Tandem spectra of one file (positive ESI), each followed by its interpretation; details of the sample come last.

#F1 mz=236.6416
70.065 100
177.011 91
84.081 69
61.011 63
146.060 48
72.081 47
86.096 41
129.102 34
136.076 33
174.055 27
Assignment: Unknown. RT = 0.6 min

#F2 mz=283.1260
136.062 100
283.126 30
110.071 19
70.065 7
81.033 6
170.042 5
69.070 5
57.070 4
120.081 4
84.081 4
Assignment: Best ion formula, uncertain: C11H20N2NaO5+. This ion alone may not settle the call. RT = 0.9 min

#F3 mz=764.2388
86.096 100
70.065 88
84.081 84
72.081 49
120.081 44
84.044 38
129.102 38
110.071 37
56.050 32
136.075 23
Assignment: Low-mass fragments fit 136.075 C8H10NO+, 129.102 C6H13N2O+, 120.081 C8H10N+, 110.071 C5H8N3+, 86.096 C5H12N+, 84.081 C5H10N+, 84.044 C4H6NO+, 72.081 C4H10N+, 70.065 C4H8N+, 56.050 C3H6N+. RT = 5.9 min

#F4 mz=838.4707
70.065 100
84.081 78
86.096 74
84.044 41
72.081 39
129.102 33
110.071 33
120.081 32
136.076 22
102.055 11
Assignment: Low-mass fragments fit 136.076 C8H10NO+, 129.102 C6H13N2O+, 120.081 C8H10N+, 110.071 C5H8N3+, 102.055 C4H8NO2+, 86.096 C5H12N+, 84.081 C5H10N+, 84.044 C4H6NO+, 72.081 C4H10N+, 70.065 C4H8N+. RT = 5.9 min

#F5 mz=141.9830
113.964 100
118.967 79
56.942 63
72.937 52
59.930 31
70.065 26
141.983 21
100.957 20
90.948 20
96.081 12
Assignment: Likely inorganic or metal-containing ion. A better scan would help confirm this. Estimated probability 0.78. RT = 5.9 min

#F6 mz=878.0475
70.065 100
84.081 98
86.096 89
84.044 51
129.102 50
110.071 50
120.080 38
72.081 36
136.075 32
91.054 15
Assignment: Low-mass fragments fit 136.075 C8H10NO+, 129.102 C6H13N2O+, 120.080 C8H10N+, 110.071 C5H8N3+, 91.054 C7H7+, 86.096 C5H12N+, 84.081 C5H10N+, 84.044 C4H6NO+, 72.081 C4H10N+, 70.065 C4H8N+. RT = 6.0 min

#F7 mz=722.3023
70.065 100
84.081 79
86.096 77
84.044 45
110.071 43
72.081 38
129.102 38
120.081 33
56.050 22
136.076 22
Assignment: Low-mass fragments fit 136.076 C8H10NO+, 129.102 C6H13N2O+, 120.081 C8H10N+, 110.071 C5H8N3+, 86.096 C5H12N+, 84.081 C5H10N+, 84.044 C4H6NO+, 72.081 C4H10N+, 70.065 C4H8N+, 56.050 C3H6N+. RT = 6.0 min

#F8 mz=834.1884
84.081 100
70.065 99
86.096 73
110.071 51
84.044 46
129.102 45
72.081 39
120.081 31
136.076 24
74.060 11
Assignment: Low-mass fragments fit 136.076 C8H10NO+, 129.102 C6H13N2O+, 120.081 C8H10N+, 110.071 C5H8N3+, 86.096 C5H12N+, 84.081 C5H10N+, 84.044 C4H6NO+, 74.060 C3H8NO+, 72.081 C4H10N+, 70.065 C4H8N+. RT = 6.1 min

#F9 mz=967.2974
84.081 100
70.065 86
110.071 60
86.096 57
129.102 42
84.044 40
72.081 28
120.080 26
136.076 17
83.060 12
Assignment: Low-mass fragments fit 136.076 C8H10NO+, 129.102 C6H13N2O+, 120.080 C8H10N+, 110.071 C5H8N3+, 86.096 C5H12N+, 84.081 C5H10N+, 84.044 C4H6NO+, 83.060 C4H7N2+, 72.081 C4H10N+, 70.065 C4H8N+. RT = 6.2 min

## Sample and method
MS platform: Q Exactive
Run type: pooled QC
Method: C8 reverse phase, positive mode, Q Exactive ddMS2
Study: Mice GIMap Small-Intestine Positive
